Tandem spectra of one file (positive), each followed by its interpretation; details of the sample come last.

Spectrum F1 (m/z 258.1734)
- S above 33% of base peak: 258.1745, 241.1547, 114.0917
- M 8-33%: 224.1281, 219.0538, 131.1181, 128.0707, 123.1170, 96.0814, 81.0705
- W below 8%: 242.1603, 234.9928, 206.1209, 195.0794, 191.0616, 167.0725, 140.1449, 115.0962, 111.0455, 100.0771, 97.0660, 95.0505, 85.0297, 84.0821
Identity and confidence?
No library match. Formula: undetermined. By mass alone: 123.1170 C9H15+, 96.0814 C6H10N+, 81.0705 C6H9+. Elutes at 0.7 min.

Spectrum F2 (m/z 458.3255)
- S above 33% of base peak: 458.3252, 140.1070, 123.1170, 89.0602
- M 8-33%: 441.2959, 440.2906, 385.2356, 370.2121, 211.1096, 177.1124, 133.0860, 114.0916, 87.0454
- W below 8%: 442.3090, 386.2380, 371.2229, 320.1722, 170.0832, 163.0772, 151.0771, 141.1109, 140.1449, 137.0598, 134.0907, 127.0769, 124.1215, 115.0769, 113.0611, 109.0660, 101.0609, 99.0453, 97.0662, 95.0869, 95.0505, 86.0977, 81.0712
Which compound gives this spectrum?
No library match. Formula: undetermined. By mass alone: 140.1070 C8H14NO+, 123.1170 C9H15+, 114.0916 C6H12NO+, 89.0602 C4H9O2+. Elutes at 2.8 min.

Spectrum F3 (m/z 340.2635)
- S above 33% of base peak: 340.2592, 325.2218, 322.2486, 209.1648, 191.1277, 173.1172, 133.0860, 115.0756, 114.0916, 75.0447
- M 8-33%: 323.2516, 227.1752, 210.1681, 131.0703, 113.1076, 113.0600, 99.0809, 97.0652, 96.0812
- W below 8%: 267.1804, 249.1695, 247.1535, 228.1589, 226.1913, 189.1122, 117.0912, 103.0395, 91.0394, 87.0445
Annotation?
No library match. Formula: undetermined. By mass alone: 131.0703 C6H11O3+, 117.0912 C6H13O2+, 115.0756 C6H11O2+, 114.0916 C6H12NO+, 113.1076 C6H13N2+, 113.0600 C6H9O2+, 99.0809 C6H11O+, 97.0652 C6H9O+, 96.0812 C6H10N+, 75.0447 C3H7O2+. Elutes at 2.3 min.

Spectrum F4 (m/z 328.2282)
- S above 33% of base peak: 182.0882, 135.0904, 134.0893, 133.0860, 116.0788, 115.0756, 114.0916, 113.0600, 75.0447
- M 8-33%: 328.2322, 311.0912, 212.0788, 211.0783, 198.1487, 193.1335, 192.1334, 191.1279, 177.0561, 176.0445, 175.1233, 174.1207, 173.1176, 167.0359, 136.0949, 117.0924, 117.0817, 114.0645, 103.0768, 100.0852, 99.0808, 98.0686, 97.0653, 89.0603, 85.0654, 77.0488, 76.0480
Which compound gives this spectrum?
Tentative composition C21H30NO2+. This spectrum alone may not be enough to confirm it. Some main peaks are unassigned, so the spectrum may be mixed. Elutes at 2.4 min.

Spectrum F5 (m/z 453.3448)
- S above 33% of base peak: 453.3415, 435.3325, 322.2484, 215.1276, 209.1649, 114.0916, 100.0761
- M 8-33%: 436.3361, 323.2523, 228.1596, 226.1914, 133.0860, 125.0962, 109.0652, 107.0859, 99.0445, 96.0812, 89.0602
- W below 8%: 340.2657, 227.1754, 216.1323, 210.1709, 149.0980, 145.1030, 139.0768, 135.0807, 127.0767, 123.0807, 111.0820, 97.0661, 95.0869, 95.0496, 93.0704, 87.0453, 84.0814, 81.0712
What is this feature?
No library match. Formula: undetermined. By mass alone: 135.0807 C9H11O+, 125.0962 C8H13O+, 123.0807 C8H11O+, 114.0916 C6H12NO+, 109.0652 C7H9O+, 107.0859 C8H11+, 100.0761 C5H10NO+, 99.0445 C5H7O2+, 96.0812 C6H10N+, 95.0496 C6H7O+, 93.0704 C7H9+, 89.0602 C4H9O2+, 84.0814 C5H10N+. Elutes at 3.3 min.

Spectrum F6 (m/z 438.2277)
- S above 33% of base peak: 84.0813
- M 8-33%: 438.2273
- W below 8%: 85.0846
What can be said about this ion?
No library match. Ranked ion formulas (unconfirmed): C26H32NO5+ (84% of fragment height). If right, neutral C26H31NO5, [M+H]+. By mass alone: 84.0813 C5H10N+. Elutes at 3.1 min.

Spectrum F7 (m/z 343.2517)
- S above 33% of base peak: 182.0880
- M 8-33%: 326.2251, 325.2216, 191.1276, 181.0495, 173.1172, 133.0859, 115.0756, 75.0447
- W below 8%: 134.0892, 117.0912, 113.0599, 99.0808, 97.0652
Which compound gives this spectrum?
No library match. Ranked ion formulas (unconfirmed): C17H35N4OS+ (27% of fragment height). By mass alone: 115.0756 C6H11O2+, 113.0599 C6H9O2+, 99.0808 C6H11O+, 97.0652 C6H9O+, 75.0447 C3H7O2+. Elutes at 2.4 min.

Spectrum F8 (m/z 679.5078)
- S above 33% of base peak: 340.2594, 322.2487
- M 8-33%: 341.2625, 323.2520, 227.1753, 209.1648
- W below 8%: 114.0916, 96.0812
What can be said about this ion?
Tentative composition C36H67N6O6+. Elutes at 2.0 min.
Peak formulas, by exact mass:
96.0812 C6H10N+
114.0916 C6H12NO+
209.1648 C12H21N2O+
227.1753 C12H23N2O2+
322.2487 C18H32N3O2+
340.2594 C18H34N3O3+

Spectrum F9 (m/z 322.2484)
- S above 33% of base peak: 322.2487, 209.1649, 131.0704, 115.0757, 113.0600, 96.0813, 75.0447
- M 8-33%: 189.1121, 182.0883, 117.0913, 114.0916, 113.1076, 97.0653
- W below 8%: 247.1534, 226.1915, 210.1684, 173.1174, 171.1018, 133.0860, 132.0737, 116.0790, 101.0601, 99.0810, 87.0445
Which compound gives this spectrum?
Tentative composition C18H32N3O2+. Another ion of the same compound would help confirm this. Elutes at 2.4 min.
Peak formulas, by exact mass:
75.0447 C3H7O2+
87.0445 C4H7O2+
96.0813 C6H10N+
97.0653 C6H9O+
99.0810 C6H11O+
101.0601 C5H9O2+
113.0600 C6H9O2+
113.1076 C6H13N2+
114.0916 C6H12NO+
115.0757 C6H11O2+
117.0913 C6H13O2+
209.1649 C12H21N2O+ (loss of C6H11NO)
226.1915 C12H24N3O+ (loss of C6H8O)
322.2487 C18H32N3O2+ precursor

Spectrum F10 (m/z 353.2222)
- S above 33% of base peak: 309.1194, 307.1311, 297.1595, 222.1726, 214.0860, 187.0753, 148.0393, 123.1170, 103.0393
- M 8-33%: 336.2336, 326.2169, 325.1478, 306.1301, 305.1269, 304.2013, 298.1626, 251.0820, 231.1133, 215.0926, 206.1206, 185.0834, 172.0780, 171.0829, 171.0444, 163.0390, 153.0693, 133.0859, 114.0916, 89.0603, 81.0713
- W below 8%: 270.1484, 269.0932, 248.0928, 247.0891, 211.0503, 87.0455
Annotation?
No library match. Ranked ion formulas (unconfirmed): C22H29N2O2+ (51% of fragment height). If right, neutral C22H28N2O2, [M+H]+. Under C22H29N2O2+: main product ions: 297.1595 C18H21N2O2+, 270.1484 C17H20NO2+, 231.1133 C13H15N2O2+, 214.0860 C13H12NO2+, 211.0503 C12H7N2O2+, 187.0753 C12H11O2+, 171.0444 C11H7O2+, 153.0693 C12H9+, 148.0393 C8H6NO2+, 123.1170 C9H15+, 114.0916 C6H12NO+. Precursor loses C4H8 to 297.1595. Elutes at 1.9 min.

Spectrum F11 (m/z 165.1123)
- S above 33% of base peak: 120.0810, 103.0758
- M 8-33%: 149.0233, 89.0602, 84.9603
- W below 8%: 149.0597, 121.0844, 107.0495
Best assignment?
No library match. Formula: undetermined. By mass alone: 120.0810 C8H10N+, 103.0758 C5H11O2+, 89.0602 C4H9O2+. Elutes at 0.7 min.

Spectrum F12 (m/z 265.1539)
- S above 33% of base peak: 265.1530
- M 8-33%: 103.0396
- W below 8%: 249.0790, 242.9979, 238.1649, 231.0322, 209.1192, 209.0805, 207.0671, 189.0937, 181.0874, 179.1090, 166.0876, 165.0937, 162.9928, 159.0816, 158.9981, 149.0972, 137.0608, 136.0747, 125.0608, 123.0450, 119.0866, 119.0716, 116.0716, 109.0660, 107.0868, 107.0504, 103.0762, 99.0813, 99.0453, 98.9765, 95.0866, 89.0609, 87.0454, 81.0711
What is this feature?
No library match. Formula: undetermined. By mass alone: 123.0450 C7H7O2+, 103.0762 C5H11O2+, 103.0396 C4H7O3+. Elutes at 1.2 min.

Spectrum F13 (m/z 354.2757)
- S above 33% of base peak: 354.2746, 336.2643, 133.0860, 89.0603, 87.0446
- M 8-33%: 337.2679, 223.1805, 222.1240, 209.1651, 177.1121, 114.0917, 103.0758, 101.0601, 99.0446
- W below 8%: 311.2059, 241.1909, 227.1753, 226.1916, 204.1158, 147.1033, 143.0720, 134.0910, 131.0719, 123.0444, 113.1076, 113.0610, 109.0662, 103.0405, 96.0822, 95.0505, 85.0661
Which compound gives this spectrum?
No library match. Formula: undetermined. By mass alone: 123.0444 C7H7O2+, 114.0917 C6H12NO+, 113.1076 C6H13N2+, 103.0758 C5H11O2+, 101.0601 C5H9O2+, 99.0446 C5H7O2+, 89.0603 C4H9O2+, 87.0446 C4H7O2+. Elutes at 2.3 min.

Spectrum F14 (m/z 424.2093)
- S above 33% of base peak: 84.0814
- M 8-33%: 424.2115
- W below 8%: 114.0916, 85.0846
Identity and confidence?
Tentatively COc1ccc(C2CC(OC(=O)C=Cc3ccc(O)cc3)CC3CCCCN32)cc1O or a related isomer (C25H29NO5, [M+H]+). Elutes at 3.1 min.
Chance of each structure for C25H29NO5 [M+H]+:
COc1ccc(C2CC(OC(=O)C=Cc3ccc(O)cc3)CC3CCCCN32)cc1O (0.32)
something else (0.68)
Peak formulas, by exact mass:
84.0814 C5H10N+
114.0916 C6H12NO+
424.2115 C25H30NO5+ precursor

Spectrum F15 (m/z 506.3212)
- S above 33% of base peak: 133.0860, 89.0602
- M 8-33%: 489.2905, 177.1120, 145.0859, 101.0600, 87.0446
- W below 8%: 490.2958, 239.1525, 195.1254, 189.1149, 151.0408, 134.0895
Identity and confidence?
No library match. Formula: undetermined. By mass alone: 101.0600 C5H9O2+, 89.0602 C4H9O2+, 87.0446 C4H7O2+. Elutes at 2.2 min.

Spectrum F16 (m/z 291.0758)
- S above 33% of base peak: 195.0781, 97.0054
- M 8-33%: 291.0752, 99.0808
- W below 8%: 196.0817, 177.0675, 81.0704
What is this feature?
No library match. Ranked ion formulas (unconfirmed): C8H21O7P2+ (87% of fragment height). If right, neutral C8H20O7P2, [M+H]+. Under C8H21O7P2+: peaks explained: 195.0781 C7H16O4P+, 177.0675 C7H14O3P+, 99.0808 C6H11O+, 97.0054 CH6O3P+, 81.0704 C6H9+. Elutes at 0.6 min.

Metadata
Listed for the study as a whole: Homo sapiens, environmental samples
Instrument: Orbitrap (Q-Exactive)
Study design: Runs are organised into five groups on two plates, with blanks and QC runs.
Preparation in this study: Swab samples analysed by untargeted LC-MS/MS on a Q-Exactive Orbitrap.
Sample: material: swab
